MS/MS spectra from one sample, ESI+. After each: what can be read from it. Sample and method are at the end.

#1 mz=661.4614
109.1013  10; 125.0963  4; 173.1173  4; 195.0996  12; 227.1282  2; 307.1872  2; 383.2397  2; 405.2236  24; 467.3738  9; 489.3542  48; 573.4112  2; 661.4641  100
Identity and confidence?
By mass alone: 173.1173 C9H17O3+, 125.0963 C8H13O+, 109.1013 C8H13+. It comes off at 8.2 min.

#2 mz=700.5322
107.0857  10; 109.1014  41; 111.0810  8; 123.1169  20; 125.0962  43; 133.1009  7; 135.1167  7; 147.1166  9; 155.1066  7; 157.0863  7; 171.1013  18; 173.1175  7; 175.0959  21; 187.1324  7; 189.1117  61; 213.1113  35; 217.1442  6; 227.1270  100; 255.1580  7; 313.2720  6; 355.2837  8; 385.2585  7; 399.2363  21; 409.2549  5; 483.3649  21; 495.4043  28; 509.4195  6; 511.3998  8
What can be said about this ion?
By mass alone: 173.1175 C9H17O3+, 171.1013 C9H15O3+, 157.0863 C8H13O3+, 155.1066 C9H15O2+, 147.1166 C11H15+, 135.1167 C10H15+, 133.1009 C10H13+, 125.0962 C8H13O+, 123.1169 C9H15+, 111.0810 C7H11O+, 109.1014 C8H13+, 107.0857 C8H11+. It comes off at 8.1 min.

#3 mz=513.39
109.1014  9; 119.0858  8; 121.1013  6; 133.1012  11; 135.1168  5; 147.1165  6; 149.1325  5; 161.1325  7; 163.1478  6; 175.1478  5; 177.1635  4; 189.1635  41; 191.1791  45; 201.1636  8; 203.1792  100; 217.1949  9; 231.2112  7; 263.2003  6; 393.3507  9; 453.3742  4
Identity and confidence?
By mass alone: 163.1478 C12H19+, 161.1325 C12H17+, 147.1165 C11H15+, 135.1168 C10H15+, 133.1012 C10H13+, 121.1013 C9H13+, 119.0858 C9H11+, 109.1014 C8H13+. It comes off at 8.1 min.

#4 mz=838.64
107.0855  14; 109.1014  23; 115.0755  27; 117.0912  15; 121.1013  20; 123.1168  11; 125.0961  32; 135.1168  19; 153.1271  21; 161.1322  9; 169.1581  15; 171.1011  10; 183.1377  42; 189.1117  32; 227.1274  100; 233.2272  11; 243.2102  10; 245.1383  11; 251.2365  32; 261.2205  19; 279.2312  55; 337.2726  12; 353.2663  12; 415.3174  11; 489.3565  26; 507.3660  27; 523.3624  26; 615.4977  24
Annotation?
By mass alone: 161.1322 C12H17+, 153.1271 C10H17O+, 135.1168 C10H15+, 125.0961 C8H13O+, 123.1168 C9H15+, 121.1013 C9H13+, 117.0912 C6H13O2+, 115.0755 C6H11O2+, 109.1014 C8H13+, 107.0855 C8H11+. It comes off at 8.1 min.

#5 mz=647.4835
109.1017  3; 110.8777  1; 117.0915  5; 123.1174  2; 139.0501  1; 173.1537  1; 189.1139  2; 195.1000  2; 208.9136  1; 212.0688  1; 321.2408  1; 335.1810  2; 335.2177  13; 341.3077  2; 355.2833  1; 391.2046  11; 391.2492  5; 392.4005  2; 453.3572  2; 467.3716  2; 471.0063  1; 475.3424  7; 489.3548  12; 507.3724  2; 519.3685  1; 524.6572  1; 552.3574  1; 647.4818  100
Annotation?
By mass alone: 173.1537 C10H21O2+, 139.0501 C6H7N2O2+, 123.1174 C9H15+, 117.0915 C6H13O2+, 109.1017 C8H13+. It comes off at 8.1 min.

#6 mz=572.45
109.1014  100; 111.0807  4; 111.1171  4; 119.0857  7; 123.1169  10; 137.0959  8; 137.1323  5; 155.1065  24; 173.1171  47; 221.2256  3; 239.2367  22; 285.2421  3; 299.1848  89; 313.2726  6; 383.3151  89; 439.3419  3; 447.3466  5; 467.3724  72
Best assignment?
By mass alone: 173.1171 C9H17O3+, 155.1065 C9H15O2+, 137.1323 C10H17+, 137.0959 C9H13O+, 123.1169 C9H15+, 119.0857 C9H11+, 109.1014 C8H13+. It comes off at 8.2 min.

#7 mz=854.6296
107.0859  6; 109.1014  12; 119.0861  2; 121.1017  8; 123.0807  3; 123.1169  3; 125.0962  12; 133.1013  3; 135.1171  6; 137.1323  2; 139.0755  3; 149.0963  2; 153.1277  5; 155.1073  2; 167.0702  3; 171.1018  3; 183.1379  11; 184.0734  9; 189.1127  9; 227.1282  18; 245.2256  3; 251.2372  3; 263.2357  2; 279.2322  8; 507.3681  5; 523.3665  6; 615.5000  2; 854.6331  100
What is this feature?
By mass alone: 171.1018 C9H15O3+, 153.1277 C10H17O+, 149.0963 C10H13O+, 137.1323 C10H17+, 135.1171 C10H15+, 133.1013 C10H13+, 125.0962 C8H13O+, 123.1169 C9H15+, 123.0807 C8H11O+, 121.1017 C9H13+, 119.0861 C9H11+, 109.1014 C8H13+, 107.0859 C8H11+. It comes off at 8.1 min.

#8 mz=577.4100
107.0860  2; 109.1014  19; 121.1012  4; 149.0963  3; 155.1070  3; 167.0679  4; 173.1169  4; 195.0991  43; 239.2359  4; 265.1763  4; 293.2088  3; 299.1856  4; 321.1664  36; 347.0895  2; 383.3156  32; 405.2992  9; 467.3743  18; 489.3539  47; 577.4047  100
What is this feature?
By mass alone: 155.1070 C9H15O2+, 149.0963 C10H13O+, 121.1012 C9H13+, 109.1014 C8H13+, 107.0860 C8H11+. It comes off at 8.2 min.

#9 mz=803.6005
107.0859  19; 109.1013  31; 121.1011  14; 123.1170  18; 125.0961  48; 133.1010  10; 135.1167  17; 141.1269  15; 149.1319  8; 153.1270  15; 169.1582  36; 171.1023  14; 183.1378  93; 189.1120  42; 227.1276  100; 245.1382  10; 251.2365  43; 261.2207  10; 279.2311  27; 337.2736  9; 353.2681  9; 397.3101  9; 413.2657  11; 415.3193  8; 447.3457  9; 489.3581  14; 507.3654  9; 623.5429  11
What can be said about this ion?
By mass alone: 149.1319 C11H17+, 135.1167 C10H15+, 133.1010 C10H13+, 125.0961 C8H13O+, 123.1170 C9H15+, 121.1011 C9H13+, 109.1013 C8H13+, 107.0859 C8H11+. It comes off at 8.1 min.

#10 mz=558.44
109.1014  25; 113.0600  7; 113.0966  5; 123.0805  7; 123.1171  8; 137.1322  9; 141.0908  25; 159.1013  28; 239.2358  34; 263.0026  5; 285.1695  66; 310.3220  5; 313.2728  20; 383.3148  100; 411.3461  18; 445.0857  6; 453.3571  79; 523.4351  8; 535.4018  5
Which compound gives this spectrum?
By mass alone: 159.1013 C8H15O3+, 141.0908 C8H13O2+, 137.1322 C10H17+, 123.1171 C9H15+, 123.0805 C8H11O+, 113.0966 C7H13O+, 113.0600 C6H9O2+, 109.1014 C8H13+. It comes off at 8.1 min.

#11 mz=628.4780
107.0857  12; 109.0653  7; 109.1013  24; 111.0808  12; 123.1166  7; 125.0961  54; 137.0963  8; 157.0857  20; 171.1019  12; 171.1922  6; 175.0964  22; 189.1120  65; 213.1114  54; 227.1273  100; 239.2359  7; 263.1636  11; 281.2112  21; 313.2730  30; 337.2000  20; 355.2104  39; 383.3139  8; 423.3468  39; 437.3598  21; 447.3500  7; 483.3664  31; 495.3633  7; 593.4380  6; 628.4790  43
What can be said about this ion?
By mass alone: 171.1019 C9H15O3+, 157.0857 C8H13O3+, 137.0963 C9H13O+, 125.0961 C8H13O+, 123.1166 C9H15+, 111.0808 C7H11O+, 109.1013 C8H13+, 109.0653 C7H9O+, 107.0857 C8H11+. It comes off at 8.1 min.

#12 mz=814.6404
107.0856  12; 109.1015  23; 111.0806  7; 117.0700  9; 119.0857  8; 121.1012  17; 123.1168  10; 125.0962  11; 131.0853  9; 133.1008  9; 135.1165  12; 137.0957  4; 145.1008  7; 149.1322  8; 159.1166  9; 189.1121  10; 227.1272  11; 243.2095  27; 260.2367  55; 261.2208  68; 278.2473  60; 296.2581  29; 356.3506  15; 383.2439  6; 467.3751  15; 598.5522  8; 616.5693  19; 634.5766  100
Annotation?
By mass alone: 159.1166 C12H15+, 149.1322 C11H17+, 145.1008 C11H13+, 135.1165 C10H15+, 133.1008 C10H13+, 131.0853 C10H11+, 125.0962 C8H13O+, 123.1168 C9H15+, 121.1012 C9H13+, 119.0857 C9H11+, 117.0700 C9H9+, 111.0806 C7H11O+, 109.1015 C8H13+, 107.0856 C8H11+. It comes off at 8.1 min.

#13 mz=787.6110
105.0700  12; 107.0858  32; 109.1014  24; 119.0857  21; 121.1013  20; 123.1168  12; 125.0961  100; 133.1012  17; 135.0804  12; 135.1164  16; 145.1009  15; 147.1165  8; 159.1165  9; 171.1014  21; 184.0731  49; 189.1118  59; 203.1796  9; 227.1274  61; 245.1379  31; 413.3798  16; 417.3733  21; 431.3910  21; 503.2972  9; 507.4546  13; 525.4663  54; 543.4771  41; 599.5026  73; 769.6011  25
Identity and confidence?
By mass alone: 171.1014 C9H15O3+, 159.1165 C12H15+, 147.1165 C11H15+, 145.1009 C11H13+, 135.1164 C10H15+, 135.0804 C9H11O+, 133.1012 C10H13+, 125.0961 C8H13O+, 123.1168 C9H15+, 121.1013 C9H13+, 119.0857 C9H11+, 109.1014 C8H13+, 107.0858 C8H11+, 105.0700 C8H9+. It comes off at 8.0 min.

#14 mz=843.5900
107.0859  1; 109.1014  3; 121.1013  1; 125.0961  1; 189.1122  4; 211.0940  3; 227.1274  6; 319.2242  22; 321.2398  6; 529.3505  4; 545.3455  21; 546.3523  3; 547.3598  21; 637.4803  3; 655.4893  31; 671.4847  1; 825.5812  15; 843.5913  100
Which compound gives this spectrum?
By mass alone: 109.1014 C8H13+. It comes off at 8.1 min.

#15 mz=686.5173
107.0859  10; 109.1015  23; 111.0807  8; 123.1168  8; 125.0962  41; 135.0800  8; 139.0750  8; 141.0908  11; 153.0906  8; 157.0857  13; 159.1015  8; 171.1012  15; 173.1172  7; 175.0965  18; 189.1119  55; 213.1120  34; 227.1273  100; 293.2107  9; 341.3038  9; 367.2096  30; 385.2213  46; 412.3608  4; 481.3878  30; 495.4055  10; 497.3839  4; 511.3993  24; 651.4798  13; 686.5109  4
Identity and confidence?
By mass alone: 173.1172 C9H17O3+, 159.1015 C8H15O3+, 157.0857 C8H13O3+, 141.0908 C8H13O2+, 125.0962 C8H13O+, 123.1168 C9H15+, 111.0807 C7H11O+, 109.1015 C8H13+, 107.0859 C8H11+. It comes off at 8.1 min.

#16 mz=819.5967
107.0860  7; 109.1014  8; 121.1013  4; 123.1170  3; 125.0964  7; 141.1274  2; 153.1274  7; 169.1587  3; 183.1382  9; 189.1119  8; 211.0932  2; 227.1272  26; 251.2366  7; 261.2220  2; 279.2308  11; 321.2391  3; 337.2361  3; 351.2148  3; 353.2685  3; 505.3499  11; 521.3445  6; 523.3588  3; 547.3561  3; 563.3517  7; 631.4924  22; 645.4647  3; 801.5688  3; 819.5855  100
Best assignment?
By mass alone: 169.1587 C11H21O+, 153.1274 C10H17O+, 141.1274 C9H17O+, 125.0964 C8H13O+, 123.1170 C9H15+, 121.1013 C9H13+, 109.1014 C8H13+, 107.0860 C8H11+. It comes off at 8.2 min.

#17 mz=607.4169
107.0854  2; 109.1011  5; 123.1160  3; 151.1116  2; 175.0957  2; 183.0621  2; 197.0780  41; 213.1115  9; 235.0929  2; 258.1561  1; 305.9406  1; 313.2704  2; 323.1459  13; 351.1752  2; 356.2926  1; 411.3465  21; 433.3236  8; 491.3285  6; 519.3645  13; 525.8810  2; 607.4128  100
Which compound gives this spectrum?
By mass alone: 123.1160 C9H15+, 109.1011 C8H13+, 107.0854 C8H11+. It comes off at 8.1 min.

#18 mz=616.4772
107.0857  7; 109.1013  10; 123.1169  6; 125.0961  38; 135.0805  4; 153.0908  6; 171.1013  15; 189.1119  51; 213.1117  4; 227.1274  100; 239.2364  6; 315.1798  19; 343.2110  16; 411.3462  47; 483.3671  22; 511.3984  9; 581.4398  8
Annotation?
By mass alone: 171.1013 C9H15O3+, 125.0961 C8H13O+, 123.1169 C9H15+, 109.1013 C8H13+, 107.0857 C8H11+. It comes off at 8.2 min.

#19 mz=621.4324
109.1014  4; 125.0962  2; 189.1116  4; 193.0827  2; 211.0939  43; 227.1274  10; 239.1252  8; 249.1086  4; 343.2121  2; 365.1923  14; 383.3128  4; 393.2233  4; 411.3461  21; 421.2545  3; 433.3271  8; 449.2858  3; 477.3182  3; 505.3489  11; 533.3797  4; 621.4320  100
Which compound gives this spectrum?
By mass alone: 125.0962 C8H13O+, 109.1014 C8H13+. It comes off at 8.1 min.

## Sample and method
Organisms in the study include: Homo sapiens, Felis catus
Mass spectrometer: qExactive
Study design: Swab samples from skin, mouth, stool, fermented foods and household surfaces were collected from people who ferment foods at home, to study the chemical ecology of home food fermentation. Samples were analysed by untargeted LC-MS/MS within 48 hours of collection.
Extract: 70% methanol swab extract
Method: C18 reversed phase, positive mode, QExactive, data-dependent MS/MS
Project: Fermentation Festival Samples GNPS
